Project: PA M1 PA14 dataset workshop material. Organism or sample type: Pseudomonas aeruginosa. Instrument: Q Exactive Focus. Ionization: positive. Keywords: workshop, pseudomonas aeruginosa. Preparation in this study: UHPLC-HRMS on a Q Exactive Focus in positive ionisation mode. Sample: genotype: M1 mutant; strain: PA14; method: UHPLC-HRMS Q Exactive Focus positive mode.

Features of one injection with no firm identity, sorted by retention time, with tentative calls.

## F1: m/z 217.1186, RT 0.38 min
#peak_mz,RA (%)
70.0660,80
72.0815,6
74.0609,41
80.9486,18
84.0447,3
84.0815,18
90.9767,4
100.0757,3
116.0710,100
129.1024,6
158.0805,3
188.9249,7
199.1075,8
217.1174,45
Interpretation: [M+H]+ of C9H16N2O4; probably H-thr-pro-oh, CC(O)C(N)C(=O)N1CCCC1C(=O)O or a near isomer. Likely class: Carboxylic acids and derivatives.
Ranked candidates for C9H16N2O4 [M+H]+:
  0.83 H-thr-pro-oh, CC(O)C(N)C(=O)N1CCCC1C(=O)O
  0.17 none of these
Fragment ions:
  m/z 217.1174 precursor
  m/z 199.1075 C9H15N2O3+ loss of H2O
  m/z 129.1024 C6H13N2O+ loss of C3H4O3
  m/z 116.0710 C5H10NO2+
  m/z 84.0815 C5H10N+
  m/z 74.0609 C3H8NO+
  m/z 72.0815 C4H10N+
  m/z 70.0660 C4H8N+

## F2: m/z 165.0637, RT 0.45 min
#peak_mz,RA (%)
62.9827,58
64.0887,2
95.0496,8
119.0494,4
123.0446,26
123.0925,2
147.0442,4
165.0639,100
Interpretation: Small ions: 95.0496 C6H7O+.

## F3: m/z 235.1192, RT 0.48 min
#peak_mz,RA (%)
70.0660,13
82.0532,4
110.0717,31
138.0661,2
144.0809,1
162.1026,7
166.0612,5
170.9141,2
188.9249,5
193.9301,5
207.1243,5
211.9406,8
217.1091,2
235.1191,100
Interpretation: Likely Cyclo(his-pro), O=C1C(Cc2cnc[nH]2)N=C(O)C2CCCN12 (C11H14N4O2, [M+H]+). Likely class: Carboxylic acids and derivatives.
Ranked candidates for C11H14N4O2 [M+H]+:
  0.75 Cyclo(his-pro), O=C1C(Cc2cnc[nH]2)N=C(O)C2CCCN12
  0.25 none of these
Fragment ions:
  m/z 235.1191 precursor
  m/z 217.1091 C11H13N4O+ loss of H2O
  m/z 207.1243 C10H15N4O+ loss of CO
  m/z 166.0612 C7H8N3O2+ loss of C4H7N
  m/z 162.1026 C9H12N3+ loss of C2H3NO2
  m/z 138.0661 C6H8N3O+ loss of C5H7NO
  m/z 110.0717 C5H8N3+ histidine immonium
  m/z 70.0660 C4H8N+ pyrrolinium (proline/pyrrolidine immonium)
